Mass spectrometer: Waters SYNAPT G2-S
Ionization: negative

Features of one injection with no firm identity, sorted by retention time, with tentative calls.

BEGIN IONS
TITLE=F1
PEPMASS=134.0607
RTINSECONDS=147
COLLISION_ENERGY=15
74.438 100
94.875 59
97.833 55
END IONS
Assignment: Ion formula probably C8H8NO-. This scan alone may not settle the call. Much of the strong signal is not assigned to this ion.

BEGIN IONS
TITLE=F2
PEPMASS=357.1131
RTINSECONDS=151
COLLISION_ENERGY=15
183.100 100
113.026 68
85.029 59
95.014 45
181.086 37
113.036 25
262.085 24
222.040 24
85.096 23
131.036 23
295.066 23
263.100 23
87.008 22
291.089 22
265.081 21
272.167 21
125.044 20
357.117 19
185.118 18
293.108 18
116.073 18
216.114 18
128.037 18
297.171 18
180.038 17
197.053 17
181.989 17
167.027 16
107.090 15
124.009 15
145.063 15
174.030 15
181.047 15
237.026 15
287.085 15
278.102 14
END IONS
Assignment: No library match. Candidate ion formulas, none certain: C15H21N2O6S- 0.17.

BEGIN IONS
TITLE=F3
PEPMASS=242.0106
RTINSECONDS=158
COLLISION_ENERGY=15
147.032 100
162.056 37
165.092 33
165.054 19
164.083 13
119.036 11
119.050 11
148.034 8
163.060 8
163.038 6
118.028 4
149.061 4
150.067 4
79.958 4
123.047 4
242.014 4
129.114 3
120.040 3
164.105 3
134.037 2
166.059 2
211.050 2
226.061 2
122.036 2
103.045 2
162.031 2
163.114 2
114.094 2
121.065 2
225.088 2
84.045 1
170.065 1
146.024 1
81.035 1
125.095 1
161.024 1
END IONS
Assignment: Ion C9H8NO5S-, likely [M-H]- of C9H9NO5S; structure open. This scan alone may not settle the call. (p = 0.92).
Structure candidates for C9H9NO5S [M-H]-, most likely first: (6-methoxy-1H-indol-5-yl) hydrogen sulfate, COc1cc2[nH]ccc2cc1OS(=O)(=O)O: 19%; none of these: 81%
Assigned peaks: 119.050 C8H7O-; 162.056 C9H8NO2- (loss of SO3); 242.014 C9H8NO5S- precursor

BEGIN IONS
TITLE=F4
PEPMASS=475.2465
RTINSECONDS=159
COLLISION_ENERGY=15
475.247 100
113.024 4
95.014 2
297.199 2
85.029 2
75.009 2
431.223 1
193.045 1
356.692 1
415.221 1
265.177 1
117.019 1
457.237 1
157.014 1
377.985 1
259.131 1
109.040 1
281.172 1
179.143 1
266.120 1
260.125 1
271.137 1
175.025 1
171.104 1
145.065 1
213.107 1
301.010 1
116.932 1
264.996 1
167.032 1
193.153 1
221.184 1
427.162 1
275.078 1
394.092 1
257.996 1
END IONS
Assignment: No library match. Candidate ion formulas, none certain: C25H35N2O7- 0.25. Neutral losses: H2O to 457.237.

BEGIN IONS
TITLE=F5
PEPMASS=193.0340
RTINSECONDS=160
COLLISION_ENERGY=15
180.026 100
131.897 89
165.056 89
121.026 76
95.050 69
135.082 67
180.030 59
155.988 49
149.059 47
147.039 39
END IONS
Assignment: Ion formula probably C6H9O7-. This scan alone may not settle the call. Much of the strong signal is not assigned to this ion.

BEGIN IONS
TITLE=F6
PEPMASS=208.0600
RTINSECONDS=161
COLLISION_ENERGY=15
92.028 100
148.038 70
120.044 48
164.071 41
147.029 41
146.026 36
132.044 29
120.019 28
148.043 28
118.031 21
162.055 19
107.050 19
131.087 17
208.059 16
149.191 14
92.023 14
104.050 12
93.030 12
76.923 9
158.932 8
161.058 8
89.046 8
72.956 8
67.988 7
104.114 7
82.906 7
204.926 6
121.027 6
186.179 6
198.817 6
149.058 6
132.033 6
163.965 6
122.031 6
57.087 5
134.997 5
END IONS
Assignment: Ion formula probably C10H10NO4-. This scan alone may not settle the call. (p = 0.80).
Assigned peaks: 104.050 C7H6N-; 107.050 C7H7O-; 118.031 C7H4NO- (loss of C3H6O3); 120.044 C7H6NO- (loss of C3H4O3); 132.044 C8H6NO- (loss of C2H4O3); 162.055 C9H8NO2- (loss of CH2O2); 164.071 C9H10NO2- (loss of CO2)

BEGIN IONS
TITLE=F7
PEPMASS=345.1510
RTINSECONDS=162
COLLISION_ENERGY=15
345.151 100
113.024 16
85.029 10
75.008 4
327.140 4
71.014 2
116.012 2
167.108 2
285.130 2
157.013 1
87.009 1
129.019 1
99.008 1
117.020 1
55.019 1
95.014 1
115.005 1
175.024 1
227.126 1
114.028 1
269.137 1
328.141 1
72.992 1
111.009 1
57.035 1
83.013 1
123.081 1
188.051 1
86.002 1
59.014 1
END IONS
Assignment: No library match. Candidate ion formulas, none certain: C11H25N2O10- 0.19. Neutral losses: H2O to 327.140, C2H4O2 to 285.130.

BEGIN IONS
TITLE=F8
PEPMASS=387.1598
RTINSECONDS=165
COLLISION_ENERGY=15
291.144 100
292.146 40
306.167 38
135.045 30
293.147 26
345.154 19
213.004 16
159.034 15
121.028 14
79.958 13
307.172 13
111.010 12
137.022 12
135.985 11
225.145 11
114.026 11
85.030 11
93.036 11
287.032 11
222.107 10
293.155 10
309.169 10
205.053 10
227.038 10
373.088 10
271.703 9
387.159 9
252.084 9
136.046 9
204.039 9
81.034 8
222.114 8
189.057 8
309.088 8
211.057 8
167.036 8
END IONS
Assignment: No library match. Formula: undetermined.

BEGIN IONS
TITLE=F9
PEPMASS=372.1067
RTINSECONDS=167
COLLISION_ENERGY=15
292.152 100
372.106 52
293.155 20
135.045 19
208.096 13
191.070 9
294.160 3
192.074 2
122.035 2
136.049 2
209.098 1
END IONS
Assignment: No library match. Candidate ion formulas, none certain: C11H22N3O9S- 0.09. Neutral losses: SO3 to 292.152.

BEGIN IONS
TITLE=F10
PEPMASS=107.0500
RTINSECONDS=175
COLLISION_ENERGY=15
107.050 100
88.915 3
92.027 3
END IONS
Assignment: Composition C7H7O-; not identified further. This scan alone may not settle the call. (p = 0.90)

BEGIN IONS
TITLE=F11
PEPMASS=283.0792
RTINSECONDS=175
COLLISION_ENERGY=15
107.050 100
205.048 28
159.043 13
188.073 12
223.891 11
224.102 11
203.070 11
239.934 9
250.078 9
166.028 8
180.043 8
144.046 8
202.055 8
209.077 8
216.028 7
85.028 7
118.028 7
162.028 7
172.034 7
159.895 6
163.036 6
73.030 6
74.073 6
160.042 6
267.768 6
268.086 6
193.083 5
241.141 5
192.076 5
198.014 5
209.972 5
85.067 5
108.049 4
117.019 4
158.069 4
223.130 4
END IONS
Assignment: Ion formula probably C11H16NaO7-. Another ion of the same compound would help confirm this. (p = 0.57).
Assigned peaks: 73.030 C3H5O2-; 85.067 C5H9O-; 107.050 C7H7O-; 117.019 C4H5O4-; 159.043 C8H8NaO2-; 193.083 C9H14NaO3- (loss of C2H2O4); 203.070 C10H12NaO3- (loss of CH4O4); 205.048 C9H10NaO4- (loss of C2H6O3)

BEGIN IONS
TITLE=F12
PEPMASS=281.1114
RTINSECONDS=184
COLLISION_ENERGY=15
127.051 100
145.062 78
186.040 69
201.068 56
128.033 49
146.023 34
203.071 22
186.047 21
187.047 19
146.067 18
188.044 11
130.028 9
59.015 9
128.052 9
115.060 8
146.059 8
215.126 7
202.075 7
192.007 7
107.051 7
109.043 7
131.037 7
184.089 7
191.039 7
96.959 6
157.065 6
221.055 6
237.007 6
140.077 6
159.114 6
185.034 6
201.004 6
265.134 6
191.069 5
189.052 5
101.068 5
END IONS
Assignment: Ion C13H17N2O5-, likely [M-H]- of C13H18N2O5; structure open. This scan alone may not settle the call. (p = 0.86).
Structure candidates for C13H18N2O5 [M-H]-, most likely first: COc1cc(CNC(CCC(N)=O)C(=O)O)ccc1O: 40%; NC(=O)CCC(NCCc1ccc(O)c(O)c1)C(=O)O: 10%; NC(CCC(=O)NCCc1ccc(O)c(O)c1)C(=O)O: 3%; none of these: 47%
Assigned peaks: 59.015 C2H3O2-; 107.051 C7H7O-; 127.051 C5H7N2O2-; 145.062 C5H9N2O3-; 157.065 C11H9O-; 186.040 C7H8NO5- (loss of C6H9N); 191.069 C6H11N2O5- (loss of C7H6); 201.068 C11H9N2O2- (loss of C2H8O3); 203.071 C12H11O3- (loss of CH6N2O2)

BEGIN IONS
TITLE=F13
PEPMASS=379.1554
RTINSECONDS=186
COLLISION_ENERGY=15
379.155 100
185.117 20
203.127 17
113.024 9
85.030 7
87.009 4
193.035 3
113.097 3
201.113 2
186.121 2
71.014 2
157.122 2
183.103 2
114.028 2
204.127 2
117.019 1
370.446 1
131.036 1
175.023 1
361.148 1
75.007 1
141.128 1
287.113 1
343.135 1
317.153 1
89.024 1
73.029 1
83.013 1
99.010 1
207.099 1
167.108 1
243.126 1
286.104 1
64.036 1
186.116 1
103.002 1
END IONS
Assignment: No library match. Formula: undetermined.

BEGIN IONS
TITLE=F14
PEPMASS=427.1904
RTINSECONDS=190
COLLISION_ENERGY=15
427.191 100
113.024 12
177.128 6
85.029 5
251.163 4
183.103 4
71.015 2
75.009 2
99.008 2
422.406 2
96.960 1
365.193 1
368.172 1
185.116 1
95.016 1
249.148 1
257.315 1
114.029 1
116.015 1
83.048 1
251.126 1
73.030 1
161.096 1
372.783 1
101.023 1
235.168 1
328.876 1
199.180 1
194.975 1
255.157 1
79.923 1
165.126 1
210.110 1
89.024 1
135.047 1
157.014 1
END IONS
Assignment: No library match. Formula: undetermined.

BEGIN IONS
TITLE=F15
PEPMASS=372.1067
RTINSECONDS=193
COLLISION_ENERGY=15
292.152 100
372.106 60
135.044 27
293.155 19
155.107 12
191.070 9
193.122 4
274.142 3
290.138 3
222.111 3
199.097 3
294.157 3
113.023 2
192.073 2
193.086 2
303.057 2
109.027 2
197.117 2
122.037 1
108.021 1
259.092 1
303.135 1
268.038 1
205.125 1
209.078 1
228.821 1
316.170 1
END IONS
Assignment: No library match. Candidate ion formulas, none certain: C11H22N3O9S- 0.10. Neutral losses: SO3 to 292.152.

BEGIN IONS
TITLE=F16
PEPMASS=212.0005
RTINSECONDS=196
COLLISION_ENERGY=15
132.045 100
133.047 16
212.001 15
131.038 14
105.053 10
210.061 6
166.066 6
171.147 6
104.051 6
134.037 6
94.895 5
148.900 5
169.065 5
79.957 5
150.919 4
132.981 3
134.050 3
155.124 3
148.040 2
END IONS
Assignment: [M-H]- of C8H7NO4S; a weak lead is Indoxyl sulfate, O=S(=O)(O)Oc1c[nH]c2ccccc12 or something close to it. This scan alone may not settle the call. (p = 0.52).
Structure candidates for C8H7NO4S [M-H]-, most likely first: Indoxyl sulfate, O=S(=O)(O)Oc1c[nH]c2ccccc12: 47%; none of these: 53%
Assigned peaks: 104.051 C7H6N-; 132.045 C8H6NO- (loss of SO3); 212.001 C8H6NO4S- precursor
